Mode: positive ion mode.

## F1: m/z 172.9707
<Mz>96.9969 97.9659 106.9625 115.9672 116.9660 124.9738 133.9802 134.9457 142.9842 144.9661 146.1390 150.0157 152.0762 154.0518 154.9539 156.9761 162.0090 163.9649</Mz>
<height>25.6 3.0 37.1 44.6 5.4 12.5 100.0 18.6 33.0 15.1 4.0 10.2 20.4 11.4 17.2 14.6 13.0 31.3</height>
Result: Likely inorganic or metal-containing ion. This scan alone may not settle the call. (p = 0.78). Observed at 1.7 min.

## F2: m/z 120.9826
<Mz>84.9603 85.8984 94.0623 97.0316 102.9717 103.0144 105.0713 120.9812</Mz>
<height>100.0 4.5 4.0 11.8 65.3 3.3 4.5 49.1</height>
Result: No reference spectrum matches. No confident formula. Neutral losses: H2O to 102.9717, 2 H2O to 84.9603. Observed at 1.3 min.

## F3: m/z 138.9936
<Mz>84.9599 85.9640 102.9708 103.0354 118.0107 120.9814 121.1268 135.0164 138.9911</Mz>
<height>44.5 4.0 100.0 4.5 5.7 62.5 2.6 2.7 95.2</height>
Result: Probably not a sample metabolite as such: calcium adduct ion, CaCH7O5+. (p = 0.79). Observed at 1.7 min.

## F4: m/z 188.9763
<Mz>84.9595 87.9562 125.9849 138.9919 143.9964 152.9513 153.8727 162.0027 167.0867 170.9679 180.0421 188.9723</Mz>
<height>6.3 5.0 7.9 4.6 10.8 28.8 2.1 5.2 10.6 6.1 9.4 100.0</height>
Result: Likely inorganic or metal-containing ion. This scan alone may not settle the call. (p = 0.60). Observed at 1.5 min.

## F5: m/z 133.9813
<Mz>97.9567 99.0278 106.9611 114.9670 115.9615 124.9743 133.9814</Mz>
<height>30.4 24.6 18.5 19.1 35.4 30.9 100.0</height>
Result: Likely inorganic or metal-containing ion. This scan alone may not settle the call. (p = 0.54). Observed at 1.3 min.

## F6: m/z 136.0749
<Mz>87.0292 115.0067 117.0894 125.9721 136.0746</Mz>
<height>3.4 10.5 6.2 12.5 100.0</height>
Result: Tentative composition C8H10NO+. Observed at 1.4 min.

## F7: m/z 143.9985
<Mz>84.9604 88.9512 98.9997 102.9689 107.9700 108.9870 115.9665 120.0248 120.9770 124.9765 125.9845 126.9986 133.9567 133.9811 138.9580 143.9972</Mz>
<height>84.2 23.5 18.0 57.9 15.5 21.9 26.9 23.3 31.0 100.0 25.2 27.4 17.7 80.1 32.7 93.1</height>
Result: Likely inorganic or metal-containing ion. (p = 0.80). Observed at 1.6 min.

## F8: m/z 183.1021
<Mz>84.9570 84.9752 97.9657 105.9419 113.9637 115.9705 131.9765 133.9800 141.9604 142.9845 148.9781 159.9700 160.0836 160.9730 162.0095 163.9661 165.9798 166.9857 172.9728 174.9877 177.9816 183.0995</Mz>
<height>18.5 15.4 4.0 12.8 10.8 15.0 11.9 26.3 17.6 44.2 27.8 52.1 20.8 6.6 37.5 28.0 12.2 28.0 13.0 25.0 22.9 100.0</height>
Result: Likely inorganic or metal-containing ion. This scan alone may not settle the call. (p = 0.76). Observed at 1.4 min.

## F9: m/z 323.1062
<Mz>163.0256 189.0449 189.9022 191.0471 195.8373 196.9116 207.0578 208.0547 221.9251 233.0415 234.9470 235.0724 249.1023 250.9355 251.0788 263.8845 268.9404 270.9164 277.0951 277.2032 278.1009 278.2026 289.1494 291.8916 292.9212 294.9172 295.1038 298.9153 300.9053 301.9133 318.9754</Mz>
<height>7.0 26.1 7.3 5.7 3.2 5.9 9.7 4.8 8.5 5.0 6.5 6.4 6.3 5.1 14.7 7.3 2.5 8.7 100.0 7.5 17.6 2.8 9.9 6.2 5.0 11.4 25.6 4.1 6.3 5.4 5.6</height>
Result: Tentative composition C18H15N2O4+. This scan alone may not settle the call. (p = 0.66). Observed at 1.6 min.
Chance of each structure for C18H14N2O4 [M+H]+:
12% CC(C(=O)O)N1C(=O)c2ccccc2N2C(=O)c3ccccc3C21 (in silico)
88% other
Peak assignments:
207.0578: C13H7N2O+ loss of C5H8O3
235.0724: C11H11N2O4+ loss of C7H4
249.1023: C16H13N2O+ loss of C2H2O3
251.0788: C15H11N2O2+ loss of C3H4O2
277.0951: C17H13N2O2+ loss of CH2O2

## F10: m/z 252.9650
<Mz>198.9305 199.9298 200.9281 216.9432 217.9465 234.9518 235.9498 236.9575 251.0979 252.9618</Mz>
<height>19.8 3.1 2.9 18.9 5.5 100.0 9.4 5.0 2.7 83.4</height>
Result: Likely inorganic or metal-containing ion. (p = 0.80). Observed at 1.5 min.

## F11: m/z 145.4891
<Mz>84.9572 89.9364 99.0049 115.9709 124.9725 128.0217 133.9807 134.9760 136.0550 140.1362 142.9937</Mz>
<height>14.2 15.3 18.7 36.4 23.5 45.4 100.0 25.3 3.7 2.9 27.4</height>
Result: Likely inorganic or metal-containing ion. This scan alone may not settle the call. (p = 0.68). Observed at 1.3 min.

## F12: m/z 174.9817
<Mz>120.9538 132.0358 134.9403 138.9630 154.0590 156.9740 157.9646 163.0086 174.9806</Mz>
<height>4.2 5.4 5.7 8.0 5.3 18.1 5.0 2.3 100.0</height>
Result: Likely inorganic or metal-containing ion. This scan alone may not settle the call. (p = 0.78). Observed at 1.7 min.

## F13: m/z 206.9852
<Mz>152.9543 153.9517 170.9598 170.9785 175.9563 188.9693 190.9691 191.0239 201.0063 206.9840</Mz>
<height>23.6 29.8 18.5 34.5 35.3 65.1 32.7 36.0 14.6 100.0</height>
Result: Likely inorganic or metal-containing ion. This scan alone may not settle the call. (p = 0.74). Observed at 1.7 min.

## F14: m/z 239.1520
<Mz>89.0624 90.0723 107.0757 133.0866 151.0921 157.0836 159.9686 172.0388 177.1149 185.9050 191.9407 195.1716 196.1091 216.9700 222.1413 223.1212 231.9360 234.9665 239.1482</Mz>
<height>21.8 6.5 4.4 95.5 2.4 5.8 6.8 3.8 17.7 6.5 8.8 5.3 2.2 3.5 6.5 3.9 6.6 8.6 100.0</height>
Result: Likely pentaethylene glycol, OCCOCCOCCOCCOCCO (C10H22O6, [M+H]+). This scan alone may not settle the call. (p = 0.74). Observed at 1.8 min.
Chance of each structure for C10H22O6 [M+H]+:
74% pentaethylene glycol, OCCOCCOCCOCCOCCO
26% other
Peak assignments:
133.0866: C6H13O3+ loss of C4H10O3
239.1482: precursor

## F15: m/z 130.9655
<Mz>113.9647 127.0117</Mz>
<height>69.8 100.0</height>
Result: Likely inorganic or metal-containing ion. This scan alone may not settle the call. (p = 0.77). Observed at 1.3 min.

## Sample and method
Sample origin: Homo sapiens
Mass spectrometer: maXis
Extract: ethanol-water 1:1
Clinical group: healthy
Material: facial skin swab
Method: C18 reverse phase, ESI positive, maXis
Study: Shiseido skin samples
Tags: skin, beauty products
Repository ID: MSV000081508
